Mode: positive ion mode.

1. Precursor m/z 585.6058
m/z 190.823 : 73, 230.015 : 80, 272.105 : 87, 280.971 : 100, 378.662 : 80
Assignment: Likely inorganic or metal-containing ion. Elutes at 28.8 min. Collision energy 55.

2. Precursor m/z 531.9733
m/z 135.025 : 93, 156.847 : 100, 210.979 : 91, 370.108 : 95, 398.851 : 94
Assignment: Likely inorganic or metal-containing ion. Elutes at 24.1 min. Collision energy 55.

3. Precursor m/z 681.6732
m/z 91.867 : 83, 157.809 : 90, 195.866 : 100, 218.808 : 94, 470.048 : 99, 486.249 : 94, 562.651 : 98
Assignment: Likely inorganic or metal-containing ion. Elutes at 24.9 min. Collision energy 55.

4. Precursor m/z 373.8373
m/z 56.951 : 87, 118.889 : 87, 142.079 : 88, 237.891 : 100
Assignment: Likely inorganic or metal-containing ion. Elutes at 28.9 min. Collision energy 55.

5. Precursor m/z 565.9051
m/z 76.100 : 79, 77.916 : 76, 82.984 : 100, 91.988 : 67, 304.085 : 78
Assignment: Likely inorganic or metal-containing ion. Elutes at 23.7 min. Collision energy 55.

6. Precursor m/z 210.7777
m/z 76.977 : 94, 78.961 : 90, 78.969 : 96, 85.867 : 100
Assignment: Likely inorganic or metal-containing ion. Elutes at 24.8 min. Collision energy 55.

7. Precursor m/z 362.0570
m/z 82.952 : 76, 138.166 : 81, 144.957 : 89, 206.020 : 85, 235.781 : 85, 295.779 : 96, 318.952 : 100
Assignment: Likely inorganic or metal-containing ion. Elutes at 25.9 min. Collision energy 55.

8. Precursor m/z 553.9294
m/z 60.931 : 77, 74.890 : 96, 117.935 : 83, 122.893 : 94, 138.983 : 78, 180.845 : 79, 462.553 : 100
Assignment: Likely inorganic or metal-containing ion. Elutes at 28.2 min. Collision energy 55.

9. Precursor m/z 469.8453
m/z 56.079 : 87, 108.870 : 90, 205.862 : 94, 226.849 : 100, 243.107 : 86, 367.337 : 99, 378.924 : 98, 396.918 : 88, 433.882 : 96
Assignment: Likely inorganic or metal-containing ion. Elutes at 26.2 min. Collision energy 55.

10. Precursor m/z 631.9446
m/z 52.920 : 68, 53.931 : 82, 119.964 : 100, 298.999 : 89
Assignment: Likely inorganic or metal-containing ion. Elutes at 23.9 min. Collision energy 55.

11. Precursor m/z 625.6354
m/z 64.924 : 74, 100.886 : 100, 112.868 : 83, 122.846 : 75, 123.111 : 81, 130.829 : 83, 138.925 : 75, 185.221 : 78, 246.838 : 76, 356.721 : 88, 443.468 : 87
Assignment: Likely inorganic or metal-containing ion. Elutes at 26.6 min. Collision energy 55.

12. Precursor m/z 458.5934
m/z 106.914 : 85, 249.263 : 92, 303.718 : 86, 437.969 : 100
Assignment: Likely inorganic or metal-containing ion. Elutes at 26.0 min. Collision energy 55.

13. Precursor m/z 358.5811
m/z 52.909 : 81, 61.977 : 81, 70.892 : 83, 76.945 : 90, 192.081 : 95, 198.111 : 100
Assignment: Likely inorganic or metal-containing ion. Elutes at 28.3 min. Collision energy 55.

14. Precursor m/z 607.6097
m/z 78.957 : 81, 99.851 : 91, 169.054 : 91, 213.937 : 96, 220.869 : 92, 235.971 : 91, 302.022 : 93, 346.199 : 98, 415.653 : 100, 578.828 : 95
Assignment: Likely inorganic or metal-containing ion. Elutes at 25.8 min. Collision energy 55.

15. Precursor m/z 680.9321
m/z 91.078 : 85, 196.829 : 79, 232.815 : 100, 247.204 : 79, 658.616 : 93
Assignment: Likely inorganic or metal-containing ion. Elutes at 26.7 min. Collision energy 55.

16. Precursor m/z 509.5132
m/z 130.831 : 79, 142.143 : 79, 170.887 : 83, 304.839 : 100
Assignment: Likely inorganic or metal-containing ion. Elutes at 27.5 min. Collision energy 55.

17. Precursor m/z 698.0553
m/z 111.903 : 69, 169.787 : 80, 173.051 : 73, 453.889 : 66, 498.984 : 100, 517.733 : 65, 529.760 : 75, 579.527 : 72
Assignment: Likely inorganic or metal-containing ion. Elutes at 24.4 min. Collision energy 55.

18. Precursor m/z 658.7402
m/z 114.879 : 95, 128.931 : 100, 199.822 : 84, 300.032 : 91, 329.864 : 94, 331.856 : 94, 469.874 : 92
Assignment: Likely inorganic or metal-containing ion. Elutes at 27.9 min. Collision energy 55.

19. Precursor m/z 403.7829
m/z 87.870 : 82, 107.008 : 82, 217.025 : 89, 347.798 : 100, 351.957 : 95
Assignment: Likely inorganic or metal-containing ion. Elutes at 28.1 min. Collision energy 55.

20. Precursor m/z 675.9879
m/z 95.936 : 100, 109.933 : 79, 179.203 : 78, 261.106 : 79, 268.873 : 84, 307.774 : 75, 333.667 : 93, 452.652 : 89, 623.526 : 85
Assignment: Likely inorganic or metal-containing ion. Elutes at 26.1 min. Collision energy 55.

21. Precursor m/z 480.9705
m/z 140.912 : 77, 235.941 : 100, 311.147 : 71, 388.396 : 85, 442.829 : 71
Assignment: Likely inorganic or metal-containing ion. Elutes at 27.4 min. Collision energy 55.

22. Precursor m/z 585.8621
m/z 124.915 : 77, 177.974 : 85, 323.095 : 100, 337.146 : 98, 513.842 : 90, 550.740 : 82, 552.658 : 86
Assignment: Likely inorganic or metal-containing ion. Elutes at 24.7 min. Collision energy 55.

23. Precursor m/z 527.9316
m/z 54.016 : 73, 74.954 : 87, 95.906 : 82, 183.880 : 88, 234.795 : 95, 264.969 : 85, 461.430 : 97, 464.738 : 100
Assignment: Likely inorganic or metal-containing ion. Elutes at 27.0 min. Collision energy 55.

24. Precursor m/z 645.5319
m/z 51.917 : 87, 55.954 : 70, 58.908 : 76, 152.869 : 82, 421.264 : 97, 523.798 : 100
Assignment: Likely inorganic or metal-containing ion. Elutes at 26.6 min. Collision energy 55.

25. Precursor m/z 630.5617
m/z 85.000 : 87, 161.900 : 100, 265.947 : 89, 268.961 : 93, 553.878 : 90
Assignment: Likely inorganic or metal-containing ion. Elutes at 25.1 min. Collision energy 55.

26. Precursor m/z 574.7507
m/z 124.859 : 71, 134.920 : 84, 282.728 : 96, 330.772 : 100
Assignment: Likely inorganic or metal-containing ion. Elutes at 29.1 min. Collision energy 55.

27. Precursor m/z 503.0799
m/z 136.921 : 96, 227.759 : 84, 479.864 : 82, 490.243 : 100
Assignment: Likely inorganic or metal-containing ion. Elutes at 26.2 min. Collision energy 55.

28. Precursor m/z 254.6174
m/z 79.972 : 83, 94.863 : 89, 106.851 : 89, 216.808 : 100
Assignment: Likely inorganic or metal-containing ion. Elutes at 29.4 min. Collision energy 55.

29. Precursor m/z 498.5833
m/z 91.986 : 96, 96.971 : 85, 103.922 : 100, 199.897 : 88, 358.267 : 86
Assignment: Likely inorganic or metal-containing ion. Elutes at 26.3 min. Collision energy 55.

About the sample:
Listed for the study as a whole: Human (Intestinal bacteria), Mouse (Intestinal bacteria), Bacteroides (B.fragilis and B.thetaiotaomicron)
Acquired on: Thermo Q-Exactive HF
Treatment: 13C-labelled inulin tracer
Material: microbial cells
Time: 24 h
Method: Fmoc-derivatization-LC-HRMS
This injection: sample source: mouse feces
Dataset: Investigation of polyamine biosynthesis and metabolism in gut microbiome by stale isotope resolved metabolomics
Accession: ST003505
